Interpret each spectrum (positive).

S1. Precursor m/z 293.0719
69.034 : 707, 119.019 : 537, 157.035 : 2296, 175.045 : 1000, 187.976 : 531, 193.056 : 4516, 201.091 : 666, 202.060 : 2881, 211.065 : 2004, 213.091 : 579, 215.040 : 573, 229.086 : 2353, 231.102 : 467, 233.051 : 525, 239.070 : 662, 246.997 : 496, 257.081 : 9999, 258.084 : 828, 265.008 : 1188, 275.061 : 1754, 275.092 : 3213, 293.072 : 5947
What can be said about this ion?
Neutral losses: H2O to 275.061. Small ions: 69.034 C4H5O+. No confident formula. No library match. tR 0.3 min.

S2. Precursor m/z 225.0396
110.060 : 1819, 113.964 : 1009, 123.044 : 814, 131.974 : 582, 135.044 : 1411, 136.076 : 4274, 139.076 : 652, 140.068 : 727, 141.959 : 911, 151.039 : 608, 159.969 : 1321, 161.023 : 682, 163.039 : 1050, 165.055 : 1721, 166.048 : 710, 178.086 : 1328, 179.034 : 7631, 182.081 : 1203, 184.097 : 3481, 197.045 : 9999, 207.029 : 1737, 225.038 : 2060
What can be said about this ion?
Neutral losses: H2O to 207.029, CO to 197.045, CH2O2 to 179.034. Ion C10H9O6+, likely [M+H]+ of C10H8O6; structure open. tR 0.8 min.
Possible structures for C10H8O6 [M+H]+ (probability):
  4-hydroxy-6-methoxy-3-oxo-1H-2-benzofuran-1-carboxylic acid, COc1cc(O)c2c(c1)C(C(=O)O)OC2=O, p=0.19
  4,10-dioxatricyclo[6.3.1.02,7]dodecane-3,5,9,11-tetrone, O=C1CC2C3CC(C(=O)OC3=O)C2C(=O)O1, p=0.12
  4,5,6-trihydroxy-7-(hydroxymethyl)isochromen-1-one, O=c1occ(O)c2c(O)c(O)c(CO)cc12, p=0.03
  something else, p=0.66

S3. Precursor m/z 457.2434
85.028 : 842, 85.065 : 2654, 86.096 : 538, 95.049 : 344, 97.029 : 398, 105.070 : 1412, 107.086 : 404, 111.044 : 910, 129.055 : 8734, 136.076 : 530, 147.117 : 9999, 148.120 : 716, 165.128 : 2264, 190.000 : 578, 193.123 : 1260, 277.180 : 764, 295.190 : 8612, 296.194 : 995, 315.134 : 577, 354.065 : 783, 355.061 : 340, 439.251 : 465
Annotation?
Neutral losses: C6H10O5 to 295.190. Fragment formulas: 295.190 C17H27O4+, 165.128 C11H17O+, 147.117 C11H15+, 129.055 C6H9O3+, 105.070 C8H9+, 85.065 C5H9O+. Tentative composition C23H37O9+. tR 3.6 min.

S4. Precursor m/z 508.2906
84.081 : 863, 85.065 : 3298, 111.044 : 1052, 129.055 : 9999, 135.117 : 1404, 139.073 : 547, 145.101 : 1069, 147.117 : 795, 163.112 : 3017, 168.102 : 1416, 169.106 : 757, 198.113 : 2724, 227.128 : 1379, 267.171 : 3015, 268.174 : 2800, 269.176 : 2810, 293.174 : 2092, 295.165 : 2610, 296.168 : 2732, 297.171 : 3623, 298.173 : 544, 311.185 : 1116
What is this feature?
Fragment formulas: 293.174 C17H25O4+, 198.113 C10H16NO3+, 168.102 C9H14NO2+, 163.112 C11H15O+, 129.055 C6H9O3+, 85.065 C5H9O+. Tentative composition C27H42NO8+. tR 3.7 min.

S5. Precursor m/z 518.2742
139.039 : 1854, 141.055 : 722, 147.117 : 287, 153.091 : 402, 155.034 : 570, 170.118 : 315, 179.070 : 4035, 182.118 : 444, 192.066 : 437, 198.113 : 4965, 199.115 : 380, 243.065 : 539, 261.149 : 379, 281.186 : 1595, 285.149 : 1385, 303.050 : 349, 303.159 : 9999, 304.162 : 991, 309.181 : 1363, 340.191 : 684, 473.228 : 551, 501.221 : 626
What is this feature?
Small ions: 155.034 C7H7O4+, 141.055 C7H9O3+, 139.039 C7H7O3+. No confident formula. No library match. tR 4.2 min.

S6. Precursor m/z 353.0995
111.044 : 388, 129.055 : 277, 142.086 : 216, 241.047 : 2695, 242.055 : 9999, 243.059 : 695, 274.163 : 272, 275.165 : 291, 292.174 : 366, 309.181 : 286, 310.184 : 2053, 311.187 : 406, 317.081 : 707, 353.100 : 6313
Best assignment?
Tentative composition C18H18NaO6+. A better scan would help confirm this. tR 4.4 min.

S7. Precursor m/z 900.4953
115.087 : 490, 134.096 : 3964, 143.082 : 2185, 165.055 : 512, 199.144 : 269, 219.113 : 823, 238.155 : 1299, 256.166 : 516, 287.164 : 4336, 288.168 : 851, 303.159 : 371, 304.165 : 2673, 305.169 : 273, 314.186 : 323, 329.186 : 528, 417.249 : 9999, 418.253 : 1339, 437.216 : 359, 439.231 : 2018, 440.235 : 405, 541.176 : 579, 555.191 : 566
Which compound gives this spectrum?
Small ions: 143.082 C6H11N2O2+, 134.096 C9H12N+. No confident formula. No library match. tR 4.6 min.

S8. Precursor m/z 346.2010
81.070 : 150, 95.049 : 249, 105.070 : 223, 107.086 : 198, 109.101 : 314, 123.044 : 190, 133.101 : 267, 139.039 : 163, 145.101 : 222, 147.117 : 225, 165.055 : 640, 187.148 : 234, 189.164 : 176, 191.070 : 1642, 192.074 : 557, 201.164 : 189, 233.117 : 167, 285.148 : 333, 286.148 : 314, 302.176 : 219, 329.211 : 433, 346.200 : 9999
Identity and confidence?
Fragment formulas: 285.148 C18H21O3+, 191.070 C11H11O3+, 165.055 C9H9O3+, 109.101 C8H13+. Tentative composition C20H28NO4+. tR 4.8 min.

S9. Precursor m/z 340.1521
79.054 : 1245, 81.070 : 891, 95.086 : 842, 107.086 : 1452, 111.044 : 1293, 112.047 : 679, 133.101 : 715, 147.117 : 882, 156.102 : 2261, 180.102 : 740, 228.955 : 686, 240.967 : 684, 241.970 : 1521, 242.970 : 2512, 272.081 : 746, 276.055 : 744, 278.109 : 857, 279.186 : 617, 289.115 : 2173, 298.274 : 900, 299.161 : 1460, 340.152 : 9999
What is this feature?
Composition C18H23NNaO4+; not identified further. Another ion of the same compound would help confirm this. tR 5.0 min.

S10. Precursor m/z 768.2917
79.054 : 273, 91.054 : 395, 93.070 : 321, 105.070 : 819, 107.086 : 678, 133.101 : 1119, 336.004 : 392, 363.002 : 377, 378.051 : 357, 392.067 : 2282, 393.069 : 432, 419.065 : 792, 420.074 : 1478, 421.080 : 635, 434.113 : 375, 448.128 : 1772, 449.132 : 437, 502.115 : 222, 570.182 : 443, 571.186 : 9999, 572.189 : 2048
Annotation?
Small ions: 133.101 C10H13+, 107.086 C8H11+, 105.070 C8H9+. No confident formula. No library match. tR 5.1 min.

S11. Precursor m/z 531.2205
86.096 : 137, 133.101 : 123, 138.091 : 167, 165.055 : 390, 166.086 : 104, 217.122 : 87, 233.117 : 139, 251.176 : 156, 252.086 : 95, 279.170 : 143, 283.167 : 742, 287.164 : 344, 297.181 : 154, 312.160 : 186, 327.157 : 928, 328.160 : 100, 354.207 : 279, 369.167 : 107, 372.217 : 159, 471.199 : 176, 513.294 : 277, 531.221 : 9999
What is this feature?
Neutral losses: C2H4O2 to 471.199, C6H10O5 to 369.167. Small ions: 138.091 C8H12NO+, 133.101 C10H13+, 86.096 C5H12N+. No confident formula. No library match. tR 5.1 min.

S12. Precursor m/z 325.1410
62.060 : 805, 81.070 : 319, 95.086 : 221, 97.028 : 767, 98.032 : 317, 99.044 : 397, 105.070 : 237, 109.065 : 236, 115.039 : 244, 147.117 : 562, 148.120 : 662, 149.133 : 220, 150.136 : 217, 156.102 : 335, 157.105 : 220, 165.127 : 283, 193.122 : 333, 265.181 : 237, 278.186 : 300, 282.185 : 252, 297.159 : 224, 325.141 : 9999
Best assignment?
Small ions: 147.117 C11H15+, 97.028 C5H5O2+, 62.060 C2H8NO+. No confident formula. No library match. tR 5.2 min.

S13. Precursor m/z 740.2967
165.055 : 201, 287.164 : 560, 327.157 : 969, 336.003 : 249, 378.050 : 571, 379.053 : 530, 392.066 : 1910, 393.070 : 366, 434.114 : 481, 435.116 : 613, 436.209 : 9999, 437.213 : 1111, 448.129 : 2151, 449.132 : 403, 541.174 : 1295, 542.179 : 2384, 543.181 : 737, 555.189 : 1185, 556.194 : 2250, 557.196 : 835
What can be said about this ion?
Tentative composition C44H42N3O8+. Another ion of the same compound would help confirm this. tR 5.3 min.

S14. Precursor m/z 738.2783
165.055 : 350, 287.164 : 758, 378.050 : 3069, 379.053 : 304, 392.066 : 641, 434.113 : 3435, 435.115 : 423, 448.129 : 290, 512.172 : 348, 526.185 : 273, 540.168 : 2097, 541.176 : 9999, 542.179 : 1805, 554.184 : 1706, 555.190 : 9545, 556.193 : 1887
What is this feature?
Tentative formulas, best first: C42H41N3NaO8+ 0.09. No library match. tR 5.3 min.

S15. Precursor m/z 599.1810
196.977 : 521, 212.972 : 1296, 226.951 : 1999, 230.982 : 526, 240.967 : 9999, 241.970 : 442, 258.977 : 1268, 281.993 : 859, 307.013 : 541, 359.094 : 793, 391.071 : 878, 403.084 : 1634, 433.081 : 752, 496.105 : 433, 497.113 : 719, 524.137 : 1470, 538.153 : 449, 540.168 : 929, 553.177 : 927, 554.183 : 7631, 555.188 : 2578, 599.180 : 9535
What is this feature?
Tentative formulas, best first: C28H31N4O9S+ 0.33. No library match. tR 5.6 min.

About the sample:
Sample origin: Alternaria
Instrument: Q Exactive
Method: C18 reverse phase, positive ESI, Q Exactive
Extract: ethyl acetate
Time: 3 weeks
Material: fungal culture extract
Project: Chemical and Genetic Fungal Diversity
MassIVE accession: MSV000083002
